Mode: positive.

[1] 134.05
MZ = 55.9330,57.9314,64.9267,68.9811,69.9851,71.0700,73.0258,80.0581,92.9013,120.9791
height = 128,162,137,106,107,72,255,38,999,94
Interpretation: Reads as inorganic or metal-containing ion. A better scan would help confirm this. Eluted at 53 s.

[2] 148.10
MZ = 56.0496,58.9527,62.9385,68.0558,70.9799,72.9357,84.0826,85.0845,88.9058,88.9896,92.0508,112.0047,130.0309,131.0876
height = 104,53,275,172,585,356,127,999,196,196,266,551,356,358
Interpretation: Reads as inorganic or metal-containing ion. A better scan would help confirm this. Eluted at 53 s.

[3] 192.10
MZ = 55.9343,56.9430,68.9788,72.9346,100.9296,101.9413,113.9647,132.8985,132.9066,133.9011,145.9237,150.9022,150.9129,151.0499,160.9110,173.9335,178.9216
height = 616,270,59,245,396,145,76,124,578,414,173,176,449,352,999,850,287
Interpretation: Reads as inorganic or metal-containing ion. A better scan would help confirm this. Eluted at 53 s.

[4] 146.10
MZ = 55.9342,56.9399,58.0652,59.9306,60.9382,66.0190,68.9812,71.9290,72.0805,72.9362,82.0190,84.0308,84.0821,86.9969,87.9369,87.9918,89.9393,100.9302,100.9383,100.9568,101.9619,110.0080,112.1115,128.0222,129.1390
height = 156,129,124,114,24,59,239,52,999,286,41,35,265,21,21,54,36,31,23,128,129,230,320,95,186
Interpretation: Reads as inorganic or metal-containing ion. A better scan would help confirm this. Eluted at 53 s.

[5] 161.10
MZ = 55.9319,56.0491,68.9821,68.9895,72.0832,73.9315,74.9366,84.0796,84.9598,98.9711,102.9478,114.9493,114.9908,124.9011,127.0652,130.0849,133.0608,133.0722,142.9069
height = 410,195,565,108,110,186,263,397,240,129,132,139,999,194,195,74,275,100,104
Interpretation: Reads as inorganic or metal-containing ion. A better scan would help confirm this. Eluted at 54 s.

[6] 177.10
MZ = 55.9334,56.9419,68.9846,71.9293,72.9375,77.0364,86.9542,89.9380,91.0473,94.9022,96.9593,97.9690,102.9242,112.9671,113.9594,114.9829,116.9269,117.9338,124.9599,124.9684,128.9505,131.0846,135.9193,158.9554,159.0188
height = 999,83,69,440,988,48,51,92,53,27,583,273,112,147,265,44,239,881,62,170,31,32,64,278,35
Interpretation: Reads as inorganic or metal-containing ion. Eluted at 54 s.

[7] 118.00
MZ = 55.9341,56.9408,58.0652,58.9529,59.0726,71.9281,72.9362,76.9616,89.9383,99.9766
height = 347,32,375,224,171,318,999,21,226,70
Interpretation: Reads as inorganic or metal-containing ion. Eluted at 54 s.

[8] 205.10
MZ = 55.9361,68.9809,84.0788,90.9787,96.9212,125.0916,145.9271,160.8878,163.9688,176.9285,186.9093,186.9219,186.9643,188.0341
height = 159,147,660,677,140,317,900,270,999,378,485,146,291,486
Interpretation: Reads as inorganic or metal-containing ion. A better scan would help confirm this. Eluted at 54 s.

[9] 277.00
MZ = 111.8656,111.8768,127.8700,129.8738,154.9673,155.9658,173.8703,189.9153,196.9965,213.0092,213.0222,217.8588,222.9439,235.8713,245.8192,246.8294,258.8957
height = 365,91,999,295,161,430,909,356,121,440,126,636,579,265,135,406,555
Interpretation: Reads as inorganic or metal-containing ion. A better scan would help confirm this. Eluted at 54 s.

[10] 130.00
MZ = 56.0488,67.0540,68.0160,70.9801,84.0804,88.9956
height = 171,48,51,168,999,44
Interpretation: Reads as inorganic or metal-containing ion. A better scan would help confirm this. Eluted at 54 s.

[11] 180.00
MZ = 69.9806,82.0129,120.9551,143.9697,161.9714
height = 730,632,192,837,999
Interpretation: Reads as inorganic or metal-containing ion. A better scan would help confirm this. Eluted at 54 s.

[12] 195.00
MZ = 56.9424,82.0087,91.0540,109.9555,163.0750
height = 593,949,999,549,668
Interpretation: Reads as inorganic or metal-containing ion. A better scan would help confirm this. Eluted at 54 s.

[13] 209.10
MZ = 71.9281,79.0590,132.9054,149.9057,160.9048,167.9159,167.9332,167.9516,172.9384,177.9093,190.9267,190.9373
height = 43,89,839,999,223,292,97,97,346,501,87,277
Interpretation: Reads as inorganic or metal-containing ion. Eluted at 54 s.

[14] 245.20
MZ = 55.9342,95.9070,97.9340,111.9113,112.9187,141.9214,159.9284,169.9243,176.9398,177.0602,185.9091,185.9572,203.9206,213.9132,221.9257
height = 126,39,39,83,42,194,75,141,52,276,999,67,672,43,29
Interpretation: Reads as inorganic or metal-containing ion. Eluted at 55 s.

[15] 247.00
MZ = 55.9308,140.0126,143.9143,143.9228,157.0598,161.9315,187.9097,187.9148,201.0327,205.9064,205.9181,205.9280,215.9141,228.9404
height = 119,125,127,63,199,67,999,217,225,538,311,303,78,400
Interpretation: Reads as inorganic or metal-containing ion. A better scan would help confirm this. Eluted at 55 s.

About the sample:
Sample origin: Mus musculus
Instrument: ABI Sciex 5600 TripleTOF
Preparation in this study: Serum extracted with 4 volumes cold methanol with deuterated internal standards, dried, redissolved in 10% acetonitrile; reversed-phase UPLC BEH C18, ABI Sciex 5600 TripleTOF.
Sample: material: serum; treatment: untreated control; genotype: wild type; chromatography: Reversed phase; ACQUITY UPLC BEH C18 (100 x 2.1mm,1.7um)
Title: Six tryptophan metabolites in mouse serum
